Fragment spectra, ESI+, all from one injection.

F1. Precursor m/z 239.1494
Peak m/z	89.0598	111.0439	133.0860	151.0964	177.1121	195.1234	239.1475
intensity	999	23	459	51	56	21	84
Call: [M+H]+ of C10H22O6, probably pentaethylene glycol, OCCOCCOCCOCCOCCO. Likely class: Organooxygen compounds. Retention time: 4.2 min.
Structure candidates for C10H22O6 [M+H]+, most likely first: 90% pentaethylene glycol, OCCOCCOCCOCCOCCO; 10% something else
Assigned peaks: 239.1475: precursor; 177.1121: C8H17O4+ (C2H6O2 lost); 151.0964: C6H15O4+ (C4H8O2 lost); 133.0860: C6H13O3+ (C4H10O3 lost); 89.0598: C4H9O2+ (C6H14O4 lost)

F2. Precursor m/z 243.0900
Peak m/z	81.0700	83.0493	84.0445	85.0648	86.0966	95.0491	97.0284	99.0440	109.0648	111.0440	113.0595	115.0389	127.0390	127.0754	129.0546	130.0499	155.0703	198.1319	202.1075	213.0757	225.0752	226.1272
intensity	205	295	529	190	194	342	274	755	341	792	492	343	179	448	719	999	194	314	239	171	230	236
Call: Small ions: 127.0754 C7H11O2+, 111.0440 C6H7O2+, 95.0491 C6H7O+, 86.0966 C5H12N+, 85.0648 C5H9O+, 84.0445 C4H6NO+, 83.0493 C5H7O+, 81.0700 C6H9+. Retention time: 4.2 min.

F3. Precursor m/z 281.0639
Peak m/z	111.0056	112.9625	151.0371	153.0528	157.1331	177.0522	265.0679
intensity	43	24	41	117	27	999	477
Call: Best ion formula, uncertain: C11H14NaO7+. This ion alone may not settle the call. Retention time: 4.2 min.
Assigned peaks: 177.0522: C8H10NaO3+ (C3H4O4 lost); 153.0528: C6H10NaO3+ (C5H4O4 lost); 151.0371: C6H8NaO3+ (C5H6O4 lost); 111.0056: C3H4NaO3+ (C8H10O4 lost)

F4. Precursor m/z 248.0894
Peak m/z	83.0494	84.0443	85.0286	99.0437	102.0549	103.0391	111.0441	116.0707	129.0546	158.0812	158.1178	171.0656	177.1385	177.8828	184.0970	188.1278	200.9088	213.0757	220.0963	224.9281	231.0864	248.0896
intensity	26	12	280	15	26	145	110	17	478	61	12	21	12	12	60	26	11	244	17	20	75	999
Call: Best ion formula, uncertain: C11H15NNaO4+. Retention time: 4.2 min.
Assigned peaks: 248.0896: precursor; 231.0864: C11H14NNaO3+•; 184.0970: C9H14NO3+ (C2HNaO lost); 171.0656: C8H11O4+ (C3H4NNa lost); 158.0812: C7H12NO3+ (C4H3NaO lost); 129.0546: C6H9O3+ (C5H6NNaO lost); 111.0441: C6H7O2+ (C5H8NNaO2 lost); 103.0391: C4H7O3+ (C7H8NNaO lost); 102.0549: C4H8NO2+ (C7H7NaO2 lost); 85.0286: C4H5O2+ (C7H10NNaO2 lost); 83.0494: C5H7O+ (C6H8NNaO3 lost)

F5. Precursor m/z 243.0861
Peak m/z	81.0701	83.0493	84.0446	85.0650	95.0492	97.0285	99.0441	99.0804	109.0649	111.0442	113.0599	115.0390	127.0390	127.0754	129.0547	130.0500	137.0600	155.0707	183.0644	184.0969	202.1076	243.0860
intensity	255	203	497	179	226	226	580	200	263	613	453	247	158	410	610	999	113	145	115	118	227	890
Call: Composition C11H15O6+; not identified further. Retention time: 4.3 min.
Assigned peaks: 243.0860: precursor; 183.0644: C9H11O4+ (C2H4O2 lost); 155.0707: C8H11O3+ (C3H4O3 lost); 137.0600: C8H9O2+ (C3H6O4 lost); 129.0547: C6H9O3+ (C5H6O3 lost); 127.0754: C7H11O2+ (C4H4O4 lost); 127.0390: C6H7O3+ (C5H8O3 lost); 115.0390: C5H7O3+ (C6H8O3 lost); 113.0599: C6H9O2+ (C5H6O4 lost); 111.0442: C6H7O2+ (C5H8O4 lost); 109.0649: C7H9O+ (C4H6O5 lost); 99.0804: C6H11O+ (C5H4O5 lost); 99.0441: C5H7O2+ (C6H8O4 lost); 97.0285: C5H5O2+ (C6H10O4 lost); 95.0492: C6H7O+ (C5H8O5 lost); 85.0650: C5H9O+ (C6H6O5 lost); 83.0493: C5H7O+ (C6H8O5 lost); 81.0701: C6H9+ (C5H6O6 lost)

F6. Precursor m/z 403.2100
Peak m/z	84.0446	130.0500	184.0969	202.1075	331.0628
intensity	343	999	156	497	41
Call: Small ions: 130.0500 C5H8NO3+, 84.0446 C4H6NO+. Retention time: 4.4 min.

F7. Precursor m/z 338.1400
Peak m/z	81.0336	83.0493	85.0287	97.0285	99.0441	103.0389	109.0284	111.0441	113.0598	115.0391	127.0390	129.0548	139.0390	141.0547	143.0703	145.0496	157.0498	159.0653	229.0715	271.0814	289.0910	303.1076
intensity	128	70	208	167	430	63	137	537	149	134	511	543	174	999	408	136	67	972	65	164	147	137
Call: Small ions: 141.0547 C7H9O3+, 139.0390 C7H7O3+, 129.0548 C6H9O3+, 127.0390 C6H7O3+, 115.0391 C5H7O3+, 113.0598 C6H9O2+, 111.0441 C6H7O2+, 103.0389 C4H7O3+, 99.0441 C5H7O2+, 97.0285 C5H5O2+, 85.0287 C4H5O2+, 83.0493 C5H7O+, 81.0336 C5H5O+. Candidate ion formulas, none certain: C20H20NO4+ 0.34. Retention time: 4.3 min.

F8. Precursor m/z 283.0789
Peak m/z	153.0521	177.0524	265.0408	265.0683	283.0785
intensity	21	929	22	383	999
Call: Best ion formula, uncertain: C11H16NaO7+. Retention time: 4.3 min.
Assigned peaks: 283.0785: precursor; 265.0683: C11H14NaO6+ (H2O lost); 177.0524: C8H10NaO3+ (C3H6O4 lost)

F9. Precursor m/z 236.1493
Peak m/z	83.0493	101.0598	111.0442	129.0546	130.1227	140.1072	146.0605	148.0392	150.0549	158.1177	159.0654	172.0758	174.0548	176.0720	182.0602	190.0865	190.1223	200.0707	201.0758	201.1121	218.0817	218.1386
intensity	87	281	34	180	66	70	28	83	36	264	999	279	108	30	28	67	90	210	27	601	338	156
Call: Best ion formula, uncertain: C10H22NO5+. Retention time: 4.2 min.
Assigned peaks: 218.1386: C10H20NO4+ (H2O lost); 201.1121: C10H17O4+ (H2O + NH3 lost); 159.0654: C7H11O4+ (C3H11NO lost); 158.1177: C8H16NO2+ (C2H6O3 lost); 129.0546: C6H9O3+ (C4H13NO2 lost); 101.0598: C5H9O2+ (C5H13NO3 lost); 83.0493: C5H7O+ (C5H15NO4 lost)

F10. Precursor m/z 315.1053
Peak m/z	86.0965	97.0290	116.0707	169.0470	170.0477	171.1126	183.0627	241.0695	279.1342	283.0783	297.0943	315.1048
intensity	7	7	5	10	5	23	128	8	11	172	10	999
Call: Best ion formula, uncertain: C12H20NaO8+. Retention time: 4.2 min.
Assigned peaks: 315.1048: precursor; 297.0943: C12H18NaO7+ (H2O lost); 283.0783: C11H16NaO7+ (CH4O lost); 183.0627: C7H12NaO4+ (C5H8O4 lost); 169.0470: C6H10NaO4+ (C6H10O4 lost)

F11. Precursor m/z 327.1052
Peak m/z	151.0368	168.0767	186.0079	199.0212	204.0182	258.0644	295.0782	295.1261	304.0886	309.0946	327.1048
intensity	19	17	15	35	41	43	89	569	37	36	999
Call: Best ion formula, uncertain: C13H20NaO8+. This scan alone may not settle the call. Retention time: 4.2 min.

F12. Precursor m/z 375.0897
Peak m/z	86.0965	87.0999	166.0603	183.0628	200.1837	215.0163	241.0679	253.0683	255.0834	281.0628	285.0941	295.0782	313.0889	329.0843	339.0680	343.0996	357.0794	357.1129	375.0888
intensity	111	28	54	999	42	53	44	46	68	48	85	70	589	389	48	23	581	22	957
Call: Neutral losses: H2O to 357.0794, CH2O2 to 329.0843. Small ions: 86.0965 C5H12N+. Retention time: 4.3 min.

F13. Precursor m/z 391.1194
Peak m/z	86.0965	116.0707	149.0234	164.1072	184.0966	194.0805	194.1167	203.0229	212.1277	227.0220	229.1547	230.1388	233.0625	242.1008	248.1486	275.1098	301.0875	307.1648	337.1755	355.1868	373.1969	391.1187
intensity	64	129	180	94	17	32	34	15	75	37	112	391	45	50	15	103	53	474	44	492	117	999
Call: Small ions: 164.1072 C10H14NO+, 116.0707 C5H10NO2+, 86.0965 C5H12N+. Retention time: 4.1 min.

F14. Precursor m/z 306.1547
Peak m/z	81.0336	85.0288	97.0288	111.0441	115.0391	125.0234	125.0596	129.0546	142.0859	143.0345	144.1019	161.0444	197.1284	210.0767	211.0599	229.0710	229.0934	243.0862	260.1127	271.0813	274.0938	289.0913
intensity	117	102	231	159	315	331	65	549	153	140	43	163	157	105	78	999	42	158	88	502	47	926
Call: Best ion formula, uncertain: C13H24NO7+. Retention time: 4.4 min.
Assigned peaks: 260.1127: C11H18NO6+ (C2H6O lost); 243.0862: C11H15O6+ (C2H9NO lost); 229.0710: C10H13O6+ (C3H11NO lost); 211.0599: C10H11O5+ (C3H13NO2 lost); 210.0767: C10H12NO4+ (C3H12O3 lost); 161.0444: C6H9O5+ (C7H15NO2 lost); 143.0345: C6H7O4+ (C7H17NO3 lost); 129.0546: C6H9O3+ (C7H15NO4 lost); 125.0596: C7H9O2+ (C6H15NO5 lost); 125.0234: C6H5O3+ (C7H19NO4 lost); 115.0391: C5H7O3+ (C8H17NO4 lost); 111.0441: C6H7O2+ (C7H17NO5 lost); 97.0288: C5H5O2+; 85.0288: C4H5O2+; 81.0336: C5H5O+

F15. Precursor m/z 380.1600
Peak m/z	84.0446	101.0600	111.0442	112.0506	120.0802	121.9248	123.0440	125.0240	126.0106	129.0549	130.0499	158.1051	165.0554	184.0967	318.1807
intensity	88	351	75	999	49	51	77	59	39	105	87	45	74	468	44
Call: Candidate ion formulas, none certain: C21H22N3O4+ 0.77. Top candidate: [M+H]+ of C21H21N3O4. Assuming C21H22N3O4+: main product ions: 184.0967 C9H14NO3+, 165.0554 C9H9O3+, 130.0499 C5H8NO3+, 129.0549 C6H9O3+, 125.0240 C6H5O3+, 123.0440 C7H7O2+, 120.0802 C8H10N+, 112.0506 C4H6N3O+, 111.0442 C6H7O2+, 101.0600 C5H9O2+, 84.0446 C4H6NO+. Retention time: 4.4 min.

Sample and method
Source: Serratia plymuthica
Mass spectrometer: Q-Exactive
Study design: Interaction between the fungus Fusarium culmorum and the bacterium Serratia plymuthica grown on PDA agar plates. Extracts from the interaction zone are compared with the monocultures and the medium alone using untargeted metabolomics.
Preparation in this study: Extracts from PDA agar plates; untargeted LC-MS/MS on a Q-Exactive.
Treatment: monoculture
Medium: PDA agar
Dataset: Fusarium - Serratia Interaction
